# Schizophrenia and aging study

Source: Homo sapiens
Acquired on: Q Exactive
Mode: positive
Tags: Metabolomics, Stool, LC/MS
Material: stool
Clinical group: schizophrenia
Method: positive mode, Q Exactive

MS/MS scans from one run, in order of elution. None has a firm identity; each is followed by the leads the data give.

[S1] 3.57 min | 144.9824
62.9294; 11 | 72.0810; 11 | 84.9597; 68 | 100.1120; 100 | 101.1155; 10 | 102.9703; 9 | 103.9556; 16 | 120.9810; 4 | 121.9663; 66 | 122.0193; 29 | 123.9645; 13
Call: Likely inorganic or metal-containing ion. (p = 0.80)

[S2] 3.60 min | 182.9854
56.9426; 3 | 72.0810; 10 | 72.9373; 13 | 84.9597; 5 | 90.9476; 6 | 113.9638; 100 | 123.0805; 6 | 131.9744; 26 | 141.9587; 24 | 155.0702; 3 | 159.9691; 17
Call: Likely inorganic or metal-containing ion. (p = 0.80)

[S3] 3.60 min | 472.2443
52.9698; 6 | 55.0547; 12 (C4H7+) | 64.9778; 8 | 76.0870; 8 | 80.9480; 8 | 83.0855; 12 (C6H11+) | 89.8908; 7 | 126.0915; 25 (C7H12NO+) | 157.1019; 7 (C12H13+) | 163.8830; 7 | 180.1020; 31 (C10H14NO2+) | 269.1290; 20 (C16H17N2O2+) | 277.9884; 8 | 278.2806; 7 | 287.1386; 100 (C16H19N2O3+ loss of C9H15NO3) | 288.1418; 15 | 308.9592; 9 | 313.2122; 7 (C16H29N2O4+ loss of C9H5NO2) | 329.1502; 19 (C18H21N2O4+ loss of C7H13NO2) | 330.1332; 8 (C18H20NO5+ loss of C7H14N2O) | 330.1526; 7 | 341.3837; 7 | 346.1510; 19 | 346.9182; 7 | 347.1595; 63 (C18H23N2O5+ loss of C7H11NO) | 384.3532; 8 | 394.7219; 8 | 412.2232; 11 (C23H30N3O4+ loss of C2H4O2) | 472.2434; 83 (C25H34N3O6+ precursor)
Call: Ion C25H34N3O6+, likely [M+H]+ of C25H33N3O6; structure open. Likely class: Tetrapyrroles and derivatives. (p = 0.87)

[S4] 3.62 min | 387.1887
78.9860; 5 | 81.0698; 5 (C6H9+) | 90.0200; 4 | 91.8895; 10 | 97.0648; 8 (C6H9O+) | 228.0995; 5 (C12H15NNaO2+ loss of C7H13NO3) | 246.1100; 100 (C12H17NNaO3+ loss of C7H11NO2) | 371.1935; 8 | 387.1884; 69 (C19H28N2NaO5+ precursor)
Call: Tentative composition C19H28N2NaO5+. (p = 0.71)

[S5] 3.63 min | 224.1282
84.9598; 3 | 90.9766; 2 | 93.0699; 2 | 108.0808; 31 (C7H10N+ loss of C5H8O3) | 109.0842; 2 | 113.9638; 17 | 121.1014; 1 | 123.0806; 2 (C8H11O+ loss of C4H7NO2) | 124.0870; 2 | 125.0712; 2 | 131.9744; 3 | 136.0759; 3 (C8H10NO+ loss of C4H8O2) | 137.9643; 3 | 141.9587; 16 | 143.9970; 4 | 150.0914; 2 (C9H12NO+ loss of C3H6O2) | 155.9745; 6 | 156.9826; 3 | 159.9691; 8 | 161.9698; 2 | 162.0072; 5 | 165.0546; 2 (C9H9O3+ loss of C3H9N) | 168.1019; 3 (C9H14NO2+ loss of C3H4O) | 177.9565; 4 | 196.0971; 47 (C10H14NO3+ loss of C2H4) | 197.1006; 6 | 200.9729; 6 | 207.1382; 1 | 224.1280; 100 (C12H18NO3+ precursor)
Call: Tentative composition C12H18NO3+. (p = 0.62)

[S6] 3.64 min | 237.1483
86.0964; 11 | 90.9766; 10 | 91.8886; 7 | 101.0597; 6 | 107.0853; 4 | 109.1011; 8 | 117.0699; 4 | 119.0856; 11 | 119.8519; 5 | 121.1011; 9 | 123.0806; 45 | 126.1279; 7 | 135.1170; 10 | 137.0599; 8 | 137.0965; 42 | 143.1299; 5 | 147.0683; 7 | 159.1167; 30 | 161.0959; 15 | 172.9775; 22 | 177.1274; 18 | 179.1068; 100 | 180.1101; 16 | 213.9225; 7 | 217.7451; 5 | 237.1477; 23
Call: Neutral losses: C2H4O2 to 177.1274. Low-mass fragments fit 159.1167 C12H15+, 137.0965 C9H13O+, 137.0599 C8H9O2+, 135.1170 C10H15+, 126.1279 C8H16N+, 123.0806 C8H11O+, 121.1011 C9H13+, 119.0856 C9H11+, 109.1011 C8H13+, 101.0597 C5H9O2+, 86.0964 C5H12N+. No confident formula. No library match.

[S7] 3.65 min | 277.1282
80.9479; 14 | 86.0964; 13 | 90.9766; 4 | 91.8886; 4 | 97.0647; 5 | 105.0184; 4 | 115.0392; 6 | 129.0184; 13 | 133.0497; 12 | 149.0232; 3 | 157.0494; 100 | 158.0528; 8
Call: Low-mass fragments fit 133.0497 C5H9O4+, 129.0184 C5H5O4+, 115.0392 C5H7O3+, 97.0647 C6H9O+, 86.0964 C5H12N+. No confident formula. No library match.

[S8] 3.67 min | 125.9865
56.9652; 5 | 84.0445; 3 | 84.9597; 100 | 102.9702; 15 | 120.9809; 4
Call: Probably not a sample metabolite as such: calcium adduct ion, CaC3H4NO2+. (p = 0.65)
